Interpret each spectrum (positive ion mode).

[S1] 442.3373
Strong (> 20 %)	59.0499 [C3H7O+], 117.0912 [C6H13O2+]
Weak (≤ 20 %)	57.0343 [C3H5O+], 57.0707 [C4H9+], 67.0550, 69.0705 [C5H9+], 71.0863 [C5H11+], 81.0705 [C6H9+], 86.0970, 89.0602 [C4H9O2+], 93.0702 [C7H9+], 95.0858 [C7H11+], 98.9847, 104.1072, 107.0856, 109.1015, 115.0753 [C6H11O2+], 121.0654, 139.0156, 146.9817, 147.0807, 175.1334 [C9H19O3+], 184.0741, 343.1732, 399.2273
Annotation: Likely PPG (7), CC(O)COC(C)COC(C)COC(C)COC(C)COC(C)COC(C)CO or a close isomer (C21H44O8, [M+NH4]+). Likely class: Organooxygen compounds. Confidence 0.89. tR 22.1 min.
Possible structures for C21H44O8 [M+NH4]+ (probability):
  PPG (7), CC(O)COC(C)COC(C)COC(C)COC(C)COC(C)COC(C)CO, p=0.32
  CC(O)COCC(C)OCC(C)OCC(C)OCC(C)OCC(C)OCC(C)O, p=0.06
  something else, p=0.62

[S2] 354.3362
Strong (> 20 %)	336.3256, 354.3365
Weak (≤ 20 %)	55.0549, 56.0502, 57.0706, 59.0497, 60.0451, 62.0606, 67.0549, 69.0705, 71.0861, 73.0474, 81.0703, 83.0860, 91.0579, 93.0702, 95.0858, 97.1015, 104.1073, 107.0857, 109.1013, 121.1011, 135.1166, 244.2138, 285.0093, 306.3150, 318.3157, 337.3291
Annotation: The ion is C22H44NO2+. tR 22.3 min.

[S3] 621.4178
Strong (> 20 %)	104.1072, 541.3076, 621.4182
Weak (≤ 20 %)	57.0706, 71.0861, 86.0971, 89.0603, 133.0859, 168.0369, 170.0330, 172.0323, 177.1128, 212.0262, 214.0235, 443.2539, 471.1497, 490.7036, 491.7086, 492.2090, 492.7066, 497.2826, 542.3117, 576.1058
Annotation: The ion is C30H62NaO11+. Another ion of the same compound would help confirm this. tR 22.1 min.

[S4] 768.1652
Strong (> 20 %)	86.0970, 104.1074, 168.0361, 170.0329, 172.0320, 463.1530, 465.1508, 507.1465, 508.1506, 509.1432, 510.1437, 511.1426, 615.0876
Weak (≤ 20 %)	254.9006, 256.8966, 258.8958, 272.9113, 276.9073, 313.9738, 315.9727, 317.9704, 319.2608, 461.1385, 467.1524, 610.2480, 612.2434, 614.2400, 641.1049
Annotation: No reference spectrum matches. No confident formula. Low-mass fragments fit 104.1074 C5H14NO+, 86.0970 C5H12N+. tR 22.3 min.

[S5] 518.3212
Strong (> 20 %)	86.0969 [C5H12N+], 104.1073 [C5H14NO+], 146.9816 [C2H5NaO4P+], 313.2733, 459.2481 [C21H41NaO7P+ (C3H9N lost)]
Weak (≤ 20 %)	57.0705, 71.0861, 85.1017, 95.0860, 184.0732, 222.9347, 225.9460, 281.9718, 299.0619, 303.1312, 314.2767, 455.1182, 457.1337, 460.2509, 475.1453
Annotation: A weak lead: LPC 16:0, C24H50NO7P, [M+Na]+. Confidence 0.67. tR 22.1 min.

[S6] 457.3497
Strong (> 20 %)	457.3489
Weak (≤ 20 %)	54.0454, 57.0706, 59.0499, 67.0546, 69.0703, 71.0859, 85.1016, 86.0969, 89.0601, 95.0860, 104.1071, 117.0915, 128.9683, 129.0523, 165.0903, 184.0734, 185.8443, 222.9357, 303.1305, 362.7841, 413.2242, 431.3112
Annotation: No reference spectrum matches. No confident formula. Low-mass fragments fit 117.0915 C6H13O2+, 104.1071 C5H14NO+, 95.0860 C7H11+, 89.0601 C4H9O2+, 86.0969 C5H12N+, 85.1016 C6H13+, 71.0859 C5H11+, 69.0703 C5H9+, 67.0546 C5H7+, 59.0499 C3H7O+, 57.0706 C4H9+. tR 22.2 min.

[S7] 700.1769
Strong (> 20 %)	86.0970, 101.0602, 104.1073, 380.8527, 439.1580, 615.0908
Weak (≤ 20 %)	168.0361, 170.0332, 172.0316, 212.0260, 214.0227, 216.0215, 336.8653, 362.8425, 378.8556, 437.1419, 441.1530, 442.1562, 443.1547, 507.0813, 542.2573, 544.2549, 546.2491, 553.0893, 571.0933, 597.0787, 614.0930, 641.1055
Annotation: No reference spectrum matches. No confident formula. Precursor loses C3H9N to 641.1055. Low-mass fragments fit 104.1073 C5H14NO+, 101.0602 C5H9O2+, 86.0970 C5H12N+. tR 22.1 min.

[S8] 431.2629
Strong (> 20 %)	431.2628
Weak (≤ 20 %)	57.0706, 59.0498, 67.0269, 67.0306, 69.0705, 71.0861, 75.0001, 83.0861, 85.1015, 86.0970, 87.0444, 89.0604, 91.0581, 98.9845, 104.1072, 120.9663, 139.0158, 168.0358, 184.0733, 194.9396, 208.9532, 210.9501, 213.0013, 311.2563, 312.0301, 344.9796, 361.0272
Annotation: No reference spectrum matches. No confident formula. Low-mass fragments fit 104.1072 C5H14NO+, 89.0604 C4H9O2+, 86.0970 C5H12N+, 83.0861 C6H11+, 71.0861 C5H11+, 69.0705 C5H9+, 59.0498 C3H7O+. tR 22.1 min.

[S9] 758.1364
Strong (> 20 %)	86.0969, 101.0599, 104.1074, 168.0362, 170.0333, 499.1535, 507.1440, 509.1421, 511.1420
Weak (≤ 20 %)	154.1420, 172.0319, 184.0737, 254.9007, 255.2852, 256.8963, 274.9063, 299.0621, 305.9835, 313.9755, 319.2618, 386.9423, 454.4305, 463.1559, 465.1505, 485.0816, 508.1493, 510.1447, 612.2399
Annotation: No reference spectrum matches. No confident formula. Low-mass fragments fit 104.1074 C5H14NO+, 101.0599 C5H9O2+, 86.0969 C5H12N+. tR 22.2 min.

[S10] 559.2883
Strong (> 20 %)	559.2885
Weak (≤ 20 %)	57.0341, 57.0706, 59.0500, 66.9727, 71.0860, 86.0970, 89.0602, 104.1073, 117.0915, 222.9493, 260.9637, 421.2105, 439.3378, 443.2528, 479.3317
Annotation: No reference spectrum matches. No confident formula. Low-mass fragments fit 117.0915 C6H13O2+, 104.1073 C5H14NO+, 89.0602 C4H9O2+, 86.0970 C5H12N+, 71.0860 C5H11+, 57.0341 C3H5O+. tR 22.0 min.

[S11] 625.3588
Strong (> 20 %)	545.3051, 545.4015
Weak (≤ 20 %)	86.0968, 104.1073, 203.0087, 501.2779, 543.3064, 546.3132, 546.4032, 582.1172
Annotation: Ion formula probably C28H58NaO11S+. tR 22.2 min.

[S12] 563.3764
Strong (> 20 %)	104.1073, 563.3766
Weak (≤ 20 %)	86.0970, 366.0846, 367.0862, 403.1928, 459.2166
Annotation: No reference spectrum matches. No confident formula. Low-mass fragments fit 104.1073 C5H14NO+, 86.0970 C5H12N+. tR 22.0 min.

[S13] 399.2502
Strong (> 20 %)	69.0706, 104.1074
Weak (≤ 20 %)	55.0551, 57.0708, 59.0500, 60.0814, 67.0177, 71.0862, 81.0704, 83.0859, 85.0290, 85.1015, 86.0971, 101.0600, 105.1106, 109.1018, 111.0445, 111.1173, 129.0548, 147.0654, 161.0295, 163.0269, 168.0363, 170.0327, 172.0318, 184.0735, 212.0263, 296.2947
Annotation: Ion formula probably C23H36NaO4+. Another ion of the same compound would help confirm this. Some main peaks are unassigned, so the spectrum may be mixed. tR 22.0 min.

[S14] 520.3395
Strong (> 20 %)	104.1073 [C5H14NO+], 184.0733 [C5H15NO4P+]
Weak (≤ 20 %)	60.0815, 86.0969 [C5H12N+], 105.1102, 146.9817, 185.0764, 299.0615, 300.0632, 314.2769, 502.3282
Annotation: Ion C26H51NO7P+, likely [M+H]+ of C26H50NO7P; structure open. Likely class: Glycerophospholipids. Confidence 0.95. tR 22.3 min.

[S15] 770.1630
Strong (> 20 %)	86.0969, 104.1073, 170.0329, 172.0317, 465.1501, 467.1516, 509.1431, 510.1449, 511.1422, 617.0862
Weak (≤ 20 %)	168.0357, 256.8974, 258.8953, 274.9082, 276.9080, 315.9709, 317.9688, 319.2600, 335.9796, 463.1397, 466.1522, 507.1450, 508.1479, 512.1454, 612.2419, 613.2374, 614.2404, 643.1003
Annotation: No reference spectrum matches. No confident formula. Low-mass fragments fit 104.1073 C5H14NO+, 86.0969 C5H12N+. tR 22.1 min.

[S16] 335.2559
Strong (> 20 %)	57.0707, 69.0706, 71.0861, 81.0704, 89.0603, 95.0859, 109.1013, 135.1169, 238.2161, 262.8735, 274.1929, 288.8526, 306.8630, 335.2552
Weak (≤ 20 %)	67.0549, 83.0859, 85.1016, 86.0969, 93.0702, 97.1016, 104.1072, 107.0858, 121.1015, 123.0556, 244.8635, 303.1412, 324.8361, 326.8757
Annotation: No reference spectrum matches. No confident formula. Low-mass fragments fit 135.1169 C10H15+, 123.0556 C6H7N2O+, 121.1015 C9H13+, 109.1013 C8H13+, 107.0858 C8H11+, 104.1072 C5H14NO+, 97.1016 C7H13+, 95.0859 C7H11+, 93.0702 C7H9+, 89.0603 C4H9O2+, 86.0969 C5H12N+, 85.1016 C6H13+, 83.0859 C6H11+, 81.0704 C6H9+, 71.0861 C5H11+, 69.0706 C5H9+, 67.0549 C5H7+. tR 22.3 min.

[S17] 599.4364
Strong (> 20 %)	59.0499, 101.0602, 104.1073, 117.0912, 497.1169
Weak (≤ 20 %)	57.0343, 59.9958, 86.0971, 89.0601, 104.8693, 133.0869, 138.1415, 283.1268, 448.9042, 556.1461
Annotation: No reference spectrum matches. No confident formula. Low-mass fragments fit 117.0912 C6H13O2+, 104.1073 C5H14NO+, 101.0602 C5H9O2+, 89.0601 C4H9O2+, 86.0971 C5H12N+. tR 22.3 min.

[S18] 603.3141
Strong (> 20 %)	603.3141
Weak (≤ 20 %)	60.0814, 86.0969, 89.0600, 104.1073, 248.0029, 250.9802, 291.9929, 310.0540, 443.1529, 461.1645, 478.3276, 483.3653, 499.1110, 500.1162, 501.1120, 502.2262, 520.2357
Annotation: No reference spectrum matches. No confident formula. Low-mass fragments fit 104.1073 C5H14NO+, 89.0600 C4H9O2+, 86.0969 C5H12N+, 60.0814 C3H10N+. tR 22.0 min.

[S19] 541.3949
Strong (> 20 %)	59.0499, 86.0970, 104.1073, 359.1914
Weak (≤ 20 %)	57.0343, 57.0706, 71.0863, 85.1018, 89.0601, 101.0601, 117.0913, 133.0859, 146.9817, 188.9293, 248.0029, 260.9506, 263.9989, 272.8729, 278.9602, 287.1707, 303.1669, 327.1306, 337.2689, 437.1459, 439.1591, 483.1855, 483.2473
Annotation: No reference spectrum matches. No confident formula. Low-mass fragments fit 117.0913 C6H13O2+, 104.1073 C5H14NO+, 101.0601 C5H9O2+, 89.0601 C4H9O2+, 86.0970 C5H12N+, 71.0863 C5H11+. tR 22.3 min.

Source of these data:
Source: Bathymodiolus puteoserpentis
Instrument: Q Exactive
Preparation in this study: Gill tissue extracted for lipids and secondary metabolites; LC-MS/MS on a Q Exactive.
Material: gill tissue
Study: Bathymodiolus comp
Keywords: metabolomics
Repository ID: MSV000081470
